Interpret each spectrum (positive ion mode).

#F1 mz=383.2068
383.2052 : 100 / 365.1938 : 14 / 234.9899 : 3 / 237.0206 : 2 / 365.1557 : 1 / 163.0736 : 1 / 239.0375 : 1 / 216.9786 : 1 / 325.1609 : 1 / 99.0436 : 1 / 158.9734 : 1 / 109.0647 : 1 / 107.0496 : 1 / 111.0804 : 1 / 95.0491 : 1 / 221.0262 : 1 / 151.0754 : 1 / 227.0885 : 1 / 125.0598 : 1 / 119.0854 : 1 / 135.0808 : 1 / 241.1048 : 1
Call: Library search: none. No formula scored well. Low-mass fragments fit 111.0804 C7H11O+, 109.0647 C7H9O+, 107.0496 C7H7O+, 99.0436 C5H7O2+. Retention 154 s.

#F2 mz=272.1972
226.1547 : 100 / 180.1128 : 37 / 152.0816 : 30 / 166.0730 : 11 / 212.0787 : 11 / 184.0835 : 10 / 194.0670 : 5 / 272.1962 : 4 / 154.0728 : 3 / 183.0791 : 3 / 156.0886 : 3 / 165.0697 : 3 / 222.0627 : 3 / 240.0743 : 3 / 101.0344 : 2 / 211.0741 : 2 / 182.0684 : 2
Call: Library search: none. No formula scored well. Mass differences fit C2H6O to 226.1547. Retention 154 s.

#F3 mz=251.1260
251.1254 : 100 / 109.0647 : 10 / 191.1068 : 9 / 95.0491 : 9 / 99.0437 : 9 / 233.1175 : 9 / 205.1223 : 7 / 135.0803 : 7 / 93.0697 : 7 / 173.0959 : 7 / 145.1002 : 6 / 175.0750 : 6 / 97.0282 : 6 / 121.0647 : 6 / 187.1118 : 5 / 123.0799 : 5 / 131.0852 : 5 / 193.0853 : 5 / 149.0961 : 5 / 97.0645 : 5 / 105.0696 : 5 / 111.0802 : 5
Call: Ion formula probably C12H20NaO4+. A better scan would help confirm this. Confidence 0.67. Retention 140 s.
Annotated peaks: 93.0697 C7H9+ | 95.0491 C6H7O+ | 97.0282 C5H5O2+ | 97.0645 C6H9O+ | 99.0437 C5H7O2+ | 105.0696 C8H9+ | 109.0647 C7H9O+ | 111.0802 C7H11O+ | 121.0647 C8H9O+ | 131.0852 C10H11+ | 145.1002 C11H13+ | 149.0961 C10H13O+ | 173.0959 C12H13O+ | 191.1068 C12H15O2+ | 251.1254 C12H20NaO4+ (precursor)

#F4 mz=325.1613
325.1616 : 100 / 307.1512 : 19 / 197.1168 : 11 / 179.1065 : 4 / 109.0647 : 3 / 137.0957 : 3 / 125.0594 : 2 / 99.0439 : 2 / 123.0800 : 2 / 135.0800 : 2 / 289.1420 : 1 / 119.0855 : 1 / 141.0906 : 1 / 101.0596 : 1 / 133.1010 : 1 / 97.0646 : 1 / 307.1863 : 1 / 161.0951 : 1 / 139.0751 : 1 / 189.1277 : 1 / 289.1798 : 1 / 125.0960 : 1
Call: Ion formula probably C15H26NaO6+. A better scan would help confirm this. Confidence 0.80. Retention 139 s.
Annotated peaks: 97.0646 C6H9O+ | 99.0439 C5H7O2+ | 101.0596 C5H9O2+ | 109.0647 C7H9O+ | 119.0855 C9H11+ | 125.0594 C7H9O2+ | 133.1010 C10H13+ | 137.0957 C9H13O+ | 139.0751 C8H11O2+ | 141.0906 C8H13O2+ | 161.0951 C11H13O+ | 179.1065 C11H15O2+ | 189.1277 C13H17O+ | 197.1168 C11H17O3+ | 307.1512 C15H24NaO5+ | 325.1616 C15H26NaO6+ (precursor)

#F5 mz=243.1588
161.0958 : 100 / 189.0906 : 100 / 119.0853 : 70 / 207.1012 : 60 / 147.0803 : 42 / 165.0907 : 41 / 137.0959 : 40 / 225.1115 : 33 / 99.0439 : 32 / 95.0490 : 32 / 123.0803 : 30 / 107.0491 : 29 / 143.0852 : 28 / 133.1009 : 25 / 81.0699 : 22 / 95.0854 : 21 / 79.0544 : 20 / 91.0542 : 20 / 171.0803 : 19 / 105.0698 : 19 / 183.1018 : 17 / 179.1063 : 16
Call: Ion C13H23O4+, likely [M+H]+ of C13H22O4; structure open. Confidence 0.84. Retention 153 s.
Annotated peaks: 79.0544 C6H7+ | 81.0699 C6H9+ | 91.0542 C7H7+ | 95.0490 C6H7O+ | 95.0854 C7H11+ | 99.0439 C5H7O2+ | 105.0698 C8H9+ | 107.0491 C7H7O+ | 119.0853 C9H11+ | 133.1009 C10H13+ | 137.0959 C9H13O+ | 143.0852 C11H11+ | 147.0803 C10H11O+ | 161.0958 C11H13O+ | 165.0907 C10H13O2+ | 179.1063 C11H15O2+ | 183.1018 C10H15O3+

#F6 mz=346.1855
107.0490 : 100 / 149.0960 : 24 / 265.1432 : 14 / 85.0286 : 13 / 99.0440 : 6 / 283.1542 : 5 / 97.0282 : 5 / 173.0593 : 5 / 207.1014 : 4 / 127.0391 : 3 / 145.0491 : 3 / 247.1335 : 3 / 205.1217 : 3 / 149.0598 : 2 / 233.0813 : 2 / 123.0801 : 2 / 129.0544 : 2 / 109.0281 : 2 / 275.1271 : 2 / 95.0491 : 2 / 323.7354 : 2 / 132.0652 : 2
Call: Tentatively Rhododendrin, CC(CCc1ccc(O)cc1)OC1OC(CO)C(O)C(O)C1O or a related isomer (C16H24O7, [M+NH4]+). Class: Fatty Acyls. Confidence 0.67. Retention 151 s.
Candidates for C16H24O7 [M+NH4]+, with the chance of each: Rhododendrin, CC(CCc1ccc(O)cc1)OC1OC(CO)C(O)C(O)C1O, p=0.67 | CC(O)CCc1ccc(OC2OC(CO)C(O)C(O)C2O)cc1, p=0.06 | none of these, p=0.27
Annotated peaks: 85.0286 C4H5O2+ | 97.0282 C5H5O2+ | 99.0440 C5H7O2+ | 107.0490 C7H7O+ | 149.0960 C10H13O+ | 173.0593 C11H9O2+ | 265.1432 C15H21O4+ | 283.1542 C15H23O5+

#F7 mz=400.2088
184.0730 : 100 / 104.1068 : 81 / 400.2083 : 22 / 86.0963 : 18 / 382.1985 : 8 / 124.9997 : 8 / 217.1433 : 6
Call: Tentatively the lipid LPC 8:0;O (C16H34NO8P, [M+H]+). Confidence 0.62. Retention 131 s.
Annotated peaks: 86.0963 C5H12N+ | 104.1068 C5H14NO+ | 124.9997 C2H6O4P+ | 184.0730 C5H15NO4P+ | 217.1433 C11H21O4+ | 382.1985 C16H33NO7P+ | 400.2083 C16H35NO8P+ (precursor)

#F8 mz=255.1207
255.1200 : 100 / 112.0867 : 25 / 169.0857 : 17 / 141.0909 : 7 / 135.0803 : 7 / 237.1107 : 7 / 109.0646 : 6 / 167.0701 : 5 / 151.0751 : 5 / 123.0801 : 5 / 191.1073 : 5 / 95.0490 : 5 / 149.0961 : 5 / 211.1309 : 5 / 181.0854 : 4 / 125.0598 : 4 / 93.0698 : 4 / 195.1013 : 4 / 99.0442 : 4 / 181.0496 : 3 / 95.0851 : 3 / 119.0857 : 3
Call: Ion formula probably C11H20NaO5+. A better scan would help confirm this. Confidence 0.63. Retention 121 s.
Annotated peaks: 93.0698 C7H9+ | 95.0490 C6H7O+ | 95.0851 C7H11+ | 99.0442 C5H7O2+ | 109.0646 C7H9O+ | 119.0857 C9H11+ | 125.0598 C7H9O2+ | 141.0909 C8H13O2+ | 149.0961 C10H13O+ | 151.0751 C9H11O2+ | 167.0701 C9H11O3+ | 169.0857 C9H13O3+ | 181.0854 C10H13O3+ | 195.1013 C11H15O3+ | 211.1309 C10H20NaO3+ | 255.1200 C11H20NaO5+ (precursor)

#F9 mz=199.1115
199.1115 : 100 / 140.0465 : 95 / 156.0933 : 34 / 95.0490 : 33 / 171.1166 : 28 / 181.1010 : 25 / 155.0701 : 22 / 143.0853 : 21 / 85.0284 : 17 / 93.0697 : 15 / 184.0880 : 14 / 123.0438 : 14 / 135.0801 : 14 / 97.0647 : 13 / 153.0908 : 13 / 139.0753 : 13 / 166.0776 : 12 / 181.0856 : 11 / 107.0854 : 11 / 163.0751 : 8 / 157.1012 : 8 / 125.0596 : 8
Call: Ion formula probably C14H15O+. Confidence 0.56. Retention 151 s.
Annotated peaks: 93.0697 C7H9+ | 95.0490 C6H7O+ | 97.0647 C6H9O+ | 107.0854 C8H11+ | 143.0853 C11H11+ | 156.0933 C12H12+• | 157.1012 C12H13+ | 166.0776 C13H10+• | 171.1166 C13H15+ | 181.1010 C14H13+ | 184.0880 C13H12O+• | 199.1115 C14H15O+ (precursor)

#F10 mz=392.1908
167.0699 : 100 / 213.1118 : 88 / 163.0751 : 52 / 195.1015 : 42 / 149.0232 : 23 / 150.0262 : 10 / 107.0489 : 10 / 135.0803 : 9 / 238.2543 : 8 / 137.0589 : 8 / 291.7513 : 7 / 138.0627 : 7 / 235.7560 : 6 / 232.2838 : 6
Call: Tentatively Dihydrosyringin, COc1cc(CCCO)cc(OC)c1OC1OC(CO)C(O)C(O)C1O or a related isomer (C17H26O9, [M+NH4]+). Class: Organooxygen compounds. Confidence 0.60. Retention 126 s.
Candidates for C17H26O9 [M+NH4]+, with the chance of each: Dihydrosyringin, COc1cc(CCCO)cc(OC)c1OC1OC(CO)C(O)C(O)C1O, p=0.60 | none of these, p=0.40
Annotated peaks: 107.0489 C7H7O+ | 137.0589 C8H9O2+ | 149.0232 C8H5O3+ | 163.0751 C10H11O2+ | 167.0699 C9H11O3+ | 195.1015 C11H15O3+ | 213.1118 C11H17O4+

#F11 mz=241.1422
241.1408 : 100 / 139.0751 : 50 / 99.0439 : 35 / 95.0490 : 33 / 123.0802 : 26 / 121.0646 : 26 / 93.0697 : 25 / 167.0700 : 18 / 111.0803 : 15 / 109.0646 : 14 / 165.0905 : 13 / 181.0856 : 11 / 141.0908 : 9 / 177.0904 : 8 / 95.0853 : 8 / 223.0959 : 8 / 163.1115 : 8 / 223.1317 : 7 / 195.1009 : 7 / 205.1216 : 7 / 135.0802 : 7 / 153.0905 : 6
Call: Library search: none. Ranked ion formulas (unconfirmed): C13H21O4+ (96% of fragment height). Top candidate: [M+H]+ of C13H20O4. If C13H21O4+: main product ions: 223.1317 C13H19O3+, 205.1216 C13H17O2+, 195.1009 C11H15O3+, 181.0856 C10H13O3+, 177.0904 C11H13O2+, 167.0700 C9H11O3+, 165.0905 C10H13O2+, 163.1115 C11H15O+, 153.0905 C9H13O2+, 141.0908 C8H13O2+, 139.0751 C8H11O2+, 121.0646 C8H9O+, 111.0803 C7H11O+, 109.0646 C7H9O+, 99.0439 C5H7O2+, 95.0853 C7H11+, 95.0490 C6H7O+, 93.0697 C7H9+. Mass differences fit H2O to 223.1317, 2 H2O to 205.1216, C2H6O to 195.1009, C6H10O4 to 95.0853. Retention 123 s.

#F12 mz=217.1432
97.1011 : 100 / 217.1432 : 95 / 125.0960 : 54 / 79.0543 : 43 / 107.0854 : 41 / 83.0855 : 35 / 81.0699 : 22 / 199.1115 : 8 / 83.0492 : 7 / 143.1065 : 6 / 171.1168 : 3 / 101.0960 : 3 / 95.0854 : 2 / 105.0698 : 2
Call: Tentatively the lipid MG 8:0;O (C11H22O5, [M+H-H2O]+). Confidence 0.71. Retention 152 s.
Annotated peaks: 79.0543 C6H7+ | 81.0699 C6H9+ | 83.0492 C5H7O+ | 83.0855 C6H11+ | 97.1011 C7H13+ | 107.0854 C8H11+ | 143.1065 C8H15O2+ | 217.1432 C11H21O4+ (precursor)

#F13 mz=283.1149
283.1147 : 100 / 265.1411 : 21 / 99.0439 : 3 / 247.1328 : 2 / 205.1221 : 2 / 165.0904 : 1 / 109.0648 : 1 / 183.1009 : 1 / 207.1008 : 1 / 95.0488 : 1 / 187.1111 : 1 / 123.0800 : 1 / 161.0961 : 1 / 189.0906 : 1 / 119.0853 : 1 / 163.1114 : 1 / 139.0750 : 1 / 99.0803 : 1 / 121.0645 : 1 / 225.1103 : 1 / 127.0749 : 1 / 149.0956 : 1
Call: Ion formula C12H20NaO6+; adduct and structure open. A better scan would help confirm this. Retention 142 s.

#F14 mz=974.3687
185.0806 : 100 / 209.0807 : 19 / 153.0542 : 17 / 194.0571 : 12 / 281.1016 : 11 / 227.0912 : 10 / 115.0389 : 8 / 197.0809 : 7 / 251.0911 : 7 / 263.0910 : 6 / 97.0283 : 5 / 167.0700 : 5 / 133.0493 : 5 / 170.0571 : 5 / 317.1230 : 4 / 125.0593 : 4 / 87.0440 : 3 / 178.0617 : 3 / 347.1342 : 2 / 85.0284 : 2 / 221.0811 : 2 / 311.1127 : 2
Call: Ion formula probably C40H64NO26+. Confidence 0.67. Retention 130 s.
Annotated peaks: 97.0283 C5H5O2+ | 115.0389 C5H7O3+ | 133.0493 C5H9O4+ | 153.0542 C8H9O3+ | 167.0700 C9H11O3+ | 185.0806 C9H13O4+ | 194.0571 C10H10O4+• | 197.0809 C10H13O4+ | 209.0807 C11H13O4+ | 227.0912 C11H15O5+ | 251.0911 C13H15O5+ | 263.0910 C14H15O5+ | 281.1016 C14H17O6+ | 317.1230 C14H21O8+

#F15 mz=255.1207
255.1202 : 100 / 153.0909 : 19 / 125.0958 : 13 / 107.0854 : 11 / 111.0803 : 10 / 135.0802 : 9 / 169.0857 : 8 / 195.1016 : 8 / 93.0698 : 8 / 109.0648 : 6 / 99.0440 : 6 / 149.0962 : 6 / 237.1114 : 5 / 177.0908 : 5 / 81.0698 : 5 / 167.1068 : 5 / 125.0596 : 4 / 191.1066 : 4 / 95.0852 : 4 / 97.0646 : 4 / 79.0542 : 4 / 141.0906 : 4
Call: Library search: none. Ranked ion formulas (unconfirmed): C11H20NaO5+ (92% of fragment height). Low-mass fragments fit 141.0906 C8H13O2+, 125.0596 C7H9O2+, 111.0803 C7H11O+, 107.0854 C8H11+, 99.0440 C5H7O2+, 97.0646 C6H9O+, 95.0852 C7H11+, 93.0698 C7H9+, 81.0698 C6H9+, 79.0542 C6H7+. Retention 150 s.

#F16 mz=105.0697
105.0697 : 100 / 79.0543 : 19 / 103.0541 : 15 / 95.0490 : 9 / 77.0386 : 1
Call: Ion formula C8H9+; adduct and structure open. Retention 142 s.

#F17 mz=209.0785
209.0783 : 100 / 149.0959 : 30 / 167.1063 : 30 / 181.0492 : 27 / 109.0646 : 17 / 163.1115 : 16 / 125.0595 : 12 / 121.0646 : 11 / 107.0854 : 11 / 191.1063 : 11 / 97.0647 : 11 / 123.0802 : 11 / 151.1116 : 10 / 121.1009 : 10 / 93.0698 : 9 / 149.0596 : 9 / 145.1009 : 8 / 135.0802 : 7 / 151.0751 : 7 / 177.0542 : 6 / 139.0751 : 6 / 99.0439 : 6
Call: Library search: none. No formula scored well. Low-mass fragments fit 125.0595 C7H9O2+, 109.0646 C7H9O+, 107.0854 C8H11+, 99.0439 C5H7O2+, 97.0647 C6H9O+, 93.0698 C7H9+. Retention 140 s.

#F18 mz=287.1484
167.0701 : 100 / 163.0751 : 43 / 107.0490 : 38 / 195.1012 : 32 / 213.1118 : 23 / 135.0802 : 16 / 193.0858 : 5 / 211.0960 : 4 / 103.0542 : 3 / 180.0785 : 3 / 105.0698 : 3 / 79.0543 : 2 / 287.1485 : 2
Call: Tentatively COc1cc(CCCO)cc(OC)c1OC(CO)CO (C14H22O6, [M+H]+). Class: Benzene and substituted derivatives. Confidence 0.68. Retention 146 s.
Candidates for C14H22O6 [M+H]+, with the chance of each: COc1cc(CCCO)cc(OC)c1OC(CO)CO, p=0.68 | none of these, p=0.32
Annotated peaks: 107.0490 C7H7O+ | 167.0701 C9H11O3+ | 193.0858 C11H13O3+ | 195.1012 C11H15O3+ | 211.0960 C11H15O4+ | 213.1118 C11H17O4+ | 287.1485 C14H23O6+ (precursor)

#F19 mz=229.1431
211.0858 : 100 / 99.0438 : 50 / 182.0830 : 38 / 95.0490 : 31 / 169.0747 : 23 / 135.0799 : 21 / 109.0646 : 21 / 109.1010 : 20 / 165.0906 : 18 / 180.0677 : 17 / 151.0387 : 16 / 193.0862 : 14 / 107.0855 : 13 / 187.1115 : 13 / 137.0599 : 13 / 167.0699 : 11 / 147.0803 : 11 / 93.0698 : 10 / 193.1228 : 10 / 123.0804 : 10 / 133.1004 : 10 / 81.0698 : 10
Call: Ion C12H21O4+, likely [M+H]+ of C12H20O4; structure open. Confidence 0.93. Retention 129 s.
Annotated peaks: 81.0698 C6H9+ | 93.0698 C7H9+ | 95.0490 C6H7O+ | 99.0438 C5H7O2+ | 107.0855 C8H11+ | 109.0646 C7H9O+ | 109.1010 C8H13+ | 133.1004 C10H13+ | 147.0803 C10H11O+ | 165.0906 C10H13O2+ | 167.0699 C9H11O3+ | 193.1228 C12H17O2+

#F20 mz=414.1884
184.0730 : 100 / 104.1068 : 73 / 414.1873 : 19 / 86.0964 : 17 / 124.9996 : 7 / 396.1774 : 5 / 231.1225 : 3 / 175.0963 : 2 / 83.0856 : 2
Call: Tentatively the lipid LPC 8:1;O2 (C16H32NO9P, [M+H]+). Confidence 0.68. Retention 127 s.
Annotated peaks: 86.0964 C5H12N+ | 104.1068 C5H14NO+ | 124.9996 C2H6O4P+ | 184.0730 C5H15NO4P+ | 396.1774 C16H31NO8P+ | 414.1873 C16H33NO9P+ (precursor)

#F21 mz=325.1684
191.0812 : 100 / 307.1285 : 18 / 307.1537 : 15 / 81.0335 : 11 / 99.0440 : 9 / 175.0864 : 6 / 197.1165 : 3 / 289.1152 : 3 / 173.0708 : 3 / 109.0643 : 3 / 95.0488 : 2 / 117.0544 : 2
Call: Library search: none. No formula scored well. Low-mass fragments fit 99.0440 C5H7O2+, 81.0335 C5H5O+. Retention 144 s.

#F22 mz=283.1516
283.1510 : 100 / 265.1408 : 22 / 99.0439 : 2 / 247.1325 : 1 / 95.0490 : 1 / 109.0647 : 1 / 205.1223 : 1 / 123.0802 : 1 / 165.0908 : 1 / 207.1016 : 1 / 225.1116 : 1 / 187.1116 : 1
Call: Ion C13H24NaO5+, likely [M+Na]+ of C13H24O5; structure open. Confidence 0.81. Retention 146 s.
Annotated peaks: 95.0490 C6H7O+ | 99.0439 C5H7O2+ | 265.1408 C13H22NaO4+ | 283.1510 C13H24NaO5+ (precursor)

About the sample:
Species named by the depositors: Homo sapiens
MS platform: Q Exactive
Preparation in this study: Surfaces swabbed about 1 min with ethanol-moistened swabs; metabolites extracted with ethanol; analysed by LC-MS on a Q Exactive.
Sample: setting: house; extract: ethanol; material: surface swab
Dataset: Homechem LCMS data
